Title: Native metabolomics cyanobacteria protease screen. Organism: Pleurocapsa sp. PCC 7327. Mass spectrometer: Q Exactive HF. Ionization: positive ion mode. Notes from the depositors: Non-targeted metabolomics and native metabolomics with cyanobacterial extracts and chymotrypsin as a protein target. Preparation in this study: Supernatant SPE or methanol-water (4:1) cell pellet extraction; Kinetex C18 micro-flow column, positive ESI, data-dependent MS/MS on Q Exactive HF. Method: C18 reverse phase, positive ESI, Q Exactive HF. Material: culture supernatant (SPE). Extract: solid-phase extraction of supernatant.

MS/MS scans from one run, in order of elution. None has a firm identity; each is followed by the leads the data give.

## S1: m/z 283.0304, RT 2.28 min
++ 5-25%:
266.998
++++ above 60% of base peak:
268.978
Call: Reads as inorganic or metal-containing ion. Estimated probability 0.80.

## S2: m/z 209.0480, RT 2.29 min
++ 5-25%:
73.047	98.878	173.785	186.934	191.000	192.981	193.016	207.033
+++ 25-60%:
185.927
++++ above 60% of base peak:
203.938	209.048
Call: Reads as inorganic or metal-containing ion. A better scan would help confirm this. Estimated probability 0.78.

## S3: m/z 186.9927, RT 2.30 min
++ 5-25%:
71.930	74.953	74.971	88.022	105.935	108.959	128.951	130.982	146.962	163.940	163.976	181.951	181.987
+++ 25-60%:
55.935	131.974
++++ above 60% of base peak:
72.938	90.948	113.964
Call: Reads as inorganic or metal-containing ion. Estimated probability 0.80.

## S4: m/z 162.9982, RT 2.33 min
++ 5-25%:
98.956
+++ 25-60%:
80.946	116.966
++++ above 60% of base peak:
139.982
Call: Reads as inorganic or metal-containing ion. Estimated probability 0.80.

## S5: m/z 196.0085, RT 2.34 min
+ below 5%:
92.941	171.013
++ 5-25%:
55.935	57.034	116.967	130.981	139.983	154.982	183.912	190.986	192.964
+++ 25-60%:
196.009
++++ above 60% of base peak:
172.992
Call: Reads as inorganic or metal-containing ion. Estimated probability 0.80.

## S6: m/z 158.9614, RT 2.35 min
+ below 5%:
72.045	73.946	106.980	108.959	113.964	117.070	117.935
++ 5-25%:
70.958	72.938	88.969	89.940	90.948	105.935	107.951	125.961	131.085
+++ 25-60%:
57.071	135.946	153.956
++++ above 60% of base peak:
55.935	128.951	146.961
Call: Reads as inorganic or metal-containing ion. Estimated probability 0.80.

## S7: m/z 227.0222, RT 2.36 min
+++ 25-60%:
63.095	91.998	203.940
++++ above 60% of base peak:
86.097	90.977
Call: Reads as inorganic or metal-containing ion. A better scan would help confirm this. Estimated probability 0.78.

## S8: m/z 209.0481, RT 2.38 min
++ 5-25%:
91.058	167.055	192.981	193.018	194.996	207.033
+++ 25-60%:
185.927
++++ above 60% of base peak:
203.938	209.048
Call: Reads as inorganic or metal-containing ion. Estimated probability 0.80.

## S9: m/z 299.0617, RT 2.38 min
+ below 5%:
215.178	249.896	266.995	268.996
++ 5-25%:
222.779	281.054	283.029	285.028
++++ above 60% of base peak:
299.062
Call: Reads as metal adduct ion. Estimated probability 0.52.

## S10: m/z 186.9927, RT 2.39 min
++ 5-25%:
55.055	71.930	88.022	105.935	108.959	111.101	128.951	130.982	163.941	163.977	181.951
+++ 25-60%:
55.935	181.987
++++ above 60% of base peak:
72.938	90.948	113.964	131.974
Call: Reads as inorganic or metal-containing ion. Estimated probability 0.80.

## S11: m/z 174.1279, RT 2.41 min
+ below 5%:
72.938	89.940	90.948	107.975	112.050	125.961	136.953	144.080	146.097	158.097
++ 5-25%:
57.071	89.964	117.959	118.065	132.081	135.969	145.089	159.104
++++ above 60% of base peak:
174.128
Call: Tentatively 2,2,4-Trimethyl-1,2-dihydroquinoline, CC1=CC(C)(C)Nc2ccccc21 (C12H15N, [M+H]+). Estimated probability 0.65.
Fragment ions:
- 57.071 C4H9+
- 118.065 C8H8N+
- 132.081 C9H10N+
- 144.080 C10H10N+
- 145.089 C10H11N+•
- 146.097 C10H12N+
- 158.097 C11H12N+
- 159.104 C11H13N+•
- 174.128 precursor
Possible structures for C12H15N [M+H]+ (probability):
- 2,2,4-Trimethyl-1,2-dihydroquinoline, CC1=CC(C)(C)Nc2ccccc21: 65%
- 3-tert-butyl-1H-indole, CC(C)(C)c1c[nH]c2ccccc12: 6%
- 2-tert-butyl-3H-indole, CC(C)(C)C1=Nc2ccccc2C1: 4%
- other: 25%

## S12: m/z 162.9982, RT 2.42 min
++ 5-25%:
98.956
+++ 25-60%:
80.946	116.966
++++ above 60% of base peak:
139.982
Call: Reads as inorganic or metal-containing ion. Estimated probability 0.80.

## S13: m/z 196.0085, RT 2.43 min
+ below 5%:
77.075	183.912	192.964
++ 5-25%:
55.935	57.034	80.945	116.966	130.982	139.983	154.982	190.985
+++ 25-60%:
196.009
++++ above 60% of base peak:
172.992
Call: Reads as inorganic or metal-containing ion. Estimated probability 0.80.

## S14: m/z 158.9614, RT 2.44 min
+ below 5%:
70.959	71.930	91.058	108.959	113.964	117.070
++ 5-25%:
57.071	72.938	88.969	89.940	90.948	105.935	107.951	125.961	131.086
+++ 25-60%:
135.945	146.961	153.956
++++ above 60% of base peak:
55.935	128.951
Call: Reads as inorganic or metal-containing ion. Estimated probability 0.80.

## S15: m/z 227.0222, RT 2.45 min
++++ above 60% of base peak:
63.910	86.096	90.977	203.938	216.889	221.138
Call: Reads as inorganic or metal-containing ion. Estimated probability 0.80.

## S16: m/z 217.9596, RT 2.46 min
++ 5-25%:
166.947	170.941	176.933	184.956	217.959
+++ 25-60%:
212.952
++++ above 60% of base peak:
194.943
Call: Reads as inorganic or metal-containing ion. Estimated probability 0.80.

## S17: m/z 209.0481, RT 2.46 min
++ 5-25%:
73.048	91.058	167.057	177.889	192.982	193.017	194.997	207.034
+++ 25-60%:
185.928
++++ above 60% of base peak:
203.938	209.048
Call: Reads as inorganic or metal-containing ion. A better scan would help confirm this. Estimated probability 0.78.

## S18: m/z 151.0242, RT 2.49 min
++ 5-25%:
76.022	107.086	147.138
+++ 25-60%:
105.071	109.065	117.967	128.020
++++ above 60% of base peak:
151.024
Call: Ion formula probably C4H7O6+. Possibly formed in the source. Much of the strong signal is not assigned to this ion.

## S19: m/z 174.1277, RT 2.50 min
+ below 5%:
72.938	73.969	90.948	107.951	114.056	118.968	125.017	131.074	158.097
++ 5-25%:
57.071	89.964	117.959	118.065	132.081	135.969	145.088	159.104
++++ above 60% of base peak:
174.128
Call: Tentatively 2,2,4-Trimethyl-1,2-dihydroquinoline, CC1=CC(C)(C)Nc2ccccc21 (C12H15N, [M+H]+). Estimated probability 0.65.
Fragment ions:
- 57.071 C4H9+
- 118.065 C8H8N+
- 132.081 C9H10N+
- 145.088 C10H11N+•
- 158.097 C11H12N+
- 159.104 C11H13N+•
- 174.128 precursor
Possible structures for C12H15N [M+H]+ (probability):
- 2,2,4-Trimethyl-1,2-dihydroquinoline, CC1=CC(C)(C)Nc2ccccc21: 65%
- 3-tert-butyl-1H-indole, CC(C)(C)c1c[nH]c2ccccc12: 6%
- 2-tert-butyl-3H-indole, CC(C)(C)C1=Nc2ccccc2C1: 4%
- other: 25%
